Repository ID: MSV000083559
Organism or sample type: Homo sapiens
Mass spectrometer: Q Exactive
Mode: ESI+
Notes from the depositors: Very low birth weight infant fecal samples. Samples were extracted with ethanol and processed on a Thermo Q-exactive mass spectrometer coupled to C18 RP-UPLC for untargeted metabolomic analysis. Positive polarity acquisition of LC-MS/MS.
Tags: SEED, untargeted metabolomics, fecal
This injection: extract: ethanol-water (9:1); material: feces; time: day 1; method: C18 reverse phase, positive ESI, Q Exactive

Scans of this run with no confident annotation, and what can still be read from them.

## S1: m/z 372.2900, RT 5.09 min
major (>30%):
240.2689 [C16H34N+] 372.2937 [C24H38NO2+ precursor]
moderate (10-30%):
57.0704 [C4H9+] 60.0449 [C2H6NO+] 69.0702 [C5H9+] 81.0701 [C6H9+] 83.0858 [C6H11+] 87.0265 89.0599 95.0856 [C7H11+] 97.1014 [C7H13+] 133.0861 241.2722 354.3741
minor (<10%):
55.0549 [C4H7+] 67.0547 [C5H7+] 70.0658 [C4H8N+] 71.0860 [C5H11+] 76.0397 [C2H6NO2+] 85.1015 [C6H13+] 90.0553 [C3H8NO2+] 106.0865 [C4H12NO2+] 109.1014 [C8H13+] 111.1170 [C8H15+] 115.0213 116.0709 [C5H10NO2+] 123.1167 [C9H15+] 184.0732
Annotation: Tentatively the lipid NAE 22:6 (C24H37NO2, [M+H]+). This spectrum alone may not be enough to confirm it.

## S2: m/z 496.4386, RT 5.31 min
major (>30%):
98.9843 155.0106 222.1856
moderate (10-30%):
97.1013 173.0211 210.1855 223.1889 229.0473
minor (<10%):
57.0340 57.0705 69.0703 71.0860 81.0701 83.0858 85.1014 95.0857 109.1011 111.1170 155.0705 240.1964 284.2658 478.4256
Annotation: Fragments with one fitting formula: 97.1013 C7H13+, 95.0857 C7H11+, 83.0858 C6H11+, 81.0701 C6H9+, 71.0860 C5H11+, 69.0703 C5H9+, 57.0705 C4H9+.

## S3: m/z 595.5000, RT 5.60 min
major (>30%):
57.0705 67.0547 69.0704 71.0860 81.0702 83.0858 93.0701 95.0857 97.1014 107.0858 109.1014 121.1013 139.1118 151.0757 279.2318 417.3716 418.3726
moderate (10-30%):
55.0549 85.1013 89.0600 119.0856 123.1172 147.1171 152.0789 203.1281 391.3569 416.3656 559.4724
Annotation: Fragments with one fitting formula: 147.1171 C11H15+, 123.1172 C9H15+, 121.1013 C9H13+, 119.0856 C9H11+, 109.1014 C8H13+, 107.0858 C8H11+, 97.1014 C7H13+, 95.0857 C7H11+, 93.0701 C7H9+, 89.0600 C4H9O2+, 85.1013 C6H13+, 83.0858 C6H11+, 81.0702 C6H9+, 71.0860 C5H11+, 69.0704 C5H9+, 67.0547 C5H7+, 57.0705 C4H9+, 55.0549 C4H7+. Possible markers: 89.0600 (polyethylene glycol unit).

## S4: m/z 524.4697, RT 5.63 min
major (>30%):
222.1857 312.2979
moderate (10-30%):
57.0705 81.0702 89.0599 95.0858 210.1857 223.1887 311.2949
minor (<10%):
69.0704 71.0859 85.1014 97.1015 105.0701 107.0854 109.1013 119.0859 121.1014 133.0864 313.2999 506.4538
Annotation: Fragments with one fitting formula: 121.1014 C9H13+, 109.1013 C8H13+, 97.1015 C7H13+, 95.0858 C7H11+, 89.0599 C4H9O2+, 81.0702 C6H9+, 71.0859 C5H11+, 69.0704 C5H9+, 57.0705 C4H9+.

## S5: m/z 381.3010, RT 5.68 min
major (>30%):
381.3023 [C23H41O4+ precursor]
moderate (10-30%):
87.0443 [C4H7O2+]
minor (<10%):
57.0704 [C4H9+] 59.0498 [C3H7O+] 67.0548 [C5H7+] 69.0704 [C5H9+] 71.0859 [C5H11+] 73.0286 [C3H5O2+] 76.0092 81.0702 [C6H9+] 83.0856 [C6H11+] 85.1012 [C6H13+] 89.0597 93.0700 [C7H9+] 95.0857 [C7H11+] 97.1012 [C7H13+] 107.0847 [C8H11+] 109.1014 [C8H13+] 111.1171 [C8H15+] 119.0857 [C9H11+] 121.1018 [C9H13+] 123.1166 [C9H15+] 133.1014 [C10H13+] 145.1016 [C11H13+] 147.1171 [C11H15+] 159.1180 [C12H15+] 173.1322 [C13H17+] 199.1478 [C15H19+]
Annotation: Best ion formula, uncertain: C23H41O4+.

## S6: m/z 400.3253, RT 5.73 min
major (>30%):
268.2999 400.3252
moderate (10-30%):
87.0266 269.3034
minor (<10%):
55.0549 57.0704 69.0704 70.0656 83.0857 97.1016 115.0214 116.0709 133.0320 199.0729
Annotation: Ranked ion formulas (unconfirmed): C23H46NO2S+, score 0.79. The first would be C23H45NO2S as [M+H]+. Assuming C23H46NO2S+: assigned ions: 268.2999 C18H38N+, 133.0320 C5H9O2S+, 116.0709 C5H10NO2+, 115.0214 C5H7OS+, 97.1016 C7H13+, 87.0266 C4H7S+, 83.0857 C6H11+, 70.0656 C4H8N+, 69.0704 C5H9+, 57.0704 C4H9+, 55.0549 C4H7+.

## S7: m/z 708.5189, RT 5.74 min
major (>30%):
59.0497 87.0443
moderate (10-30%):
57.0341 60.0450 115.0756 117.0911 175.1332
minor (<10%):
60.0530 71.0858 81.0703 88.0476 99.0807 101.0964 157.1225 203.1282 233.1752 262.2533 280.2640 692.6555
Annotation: Fragments with one fitting formula: 87.0443 C4H7O2+, 81.0703 C6H9+, 60.0450 C2H6NO+, 59.0497 C3H7O+, 57.0341 C3H5O+. Ranked ion formulas (unconfirmed): C37H75NO9P+, score 0.37.

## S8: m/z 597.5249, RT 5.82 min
major (>30%):
57.0705 [C4H9+] 60.0450 71.0860 [C5H11+] 81.0702 [C6H9+] 89.0599 95.0857 [C7H11+] 97.1014 [C7H13+] 423.3632 [C28H48NaO+]
moderate (10-30%):
67.0546 [C5H7+] 69.0703 [C5H9+] 83.0859 [C6H11+] 85.1014 [C6H13+] 93.0701 [C7H9+] 107.0856 [C8H11+] 109.1014 [C8H13+] 111.1172 [C8H15+] 119.0857 [C9H11+] 121.1013 [C9H13+] 125.0960 [C8H13O+] 133.0862 137.0963 [C9H13O+] 263.2368 [C18H31O+] 280.2634 284.2946 312.3251 424.3672 578.5865 579.5933
Annotation: Best ion formula, uncertain: C38H70NaO3+. This ion alone may not settle the call.
